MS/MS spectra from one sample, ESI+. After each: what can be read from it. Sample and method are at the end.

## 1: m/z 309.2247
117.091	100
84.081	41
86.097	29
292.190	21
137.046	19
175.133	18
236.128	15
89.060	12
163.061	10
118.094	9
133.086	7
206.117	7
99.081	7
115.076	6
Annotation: Small ions: 99.081 C6H11O+, 89.060 C4H9O2+, 86.097 C5H12N+, 84.081 C5H10N+. RT = 2.8 min

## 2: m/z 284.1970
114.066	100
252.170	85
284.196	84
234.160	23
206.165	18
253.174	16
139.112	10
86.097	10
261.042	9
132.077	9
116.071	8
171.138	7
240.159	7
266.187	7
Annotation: Tentative composition C14H26N3O3+. RT = 2.8 min.
Fragment ions: 284.196 precursor; 266.187 C14H24N3O2+ (H2O lost); 252.170 C13H22N3O2+ (CH4O lost); 240.159 C13H22NO3+ (CH4N2 lost); 234.160 C13H20N3O+ (CH6O2 lost); 206.165 C12H20N3+ (C2H6O3 lost); 171.138 C10H19O2+ (C4H7N3O lost); 139.112 C9H15O+ (C5H11N3O2 lost); 132.077 C4H10N3O2+ (C10H16O lost); 114.066 C4H8N3O+ (C10H18O2 lost); 86.097 C5H12N+ (C9H14N2O3 lost)

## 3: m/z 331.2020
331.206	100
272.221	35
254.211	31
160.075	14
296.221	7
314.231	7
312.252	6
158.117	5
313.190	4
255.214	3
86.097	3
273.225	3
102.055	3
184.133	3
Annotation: Small ions: 102.055 C4H8NO2+, 86.097 C5H12N+. RT = 2.8 min

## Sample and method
Source: Homo sapiens
Instrument: Q Exactive
Study design: Skin swabs from the left hip of two human corpses were collected at multiple time points during a forensic decomposition study. The design follows days since placement and the transition before and after body rupture.
Preparation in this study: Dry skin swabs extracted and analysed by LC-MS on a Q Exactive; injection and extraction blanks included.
Material: skin swab, left hip (dry swab)
Time: 16 days since placement
Clinical group: post rupture
Project: Swabs from Forensics Body Decomposition Project
Tags: Corpse, Swab, Decomposition
MassIVE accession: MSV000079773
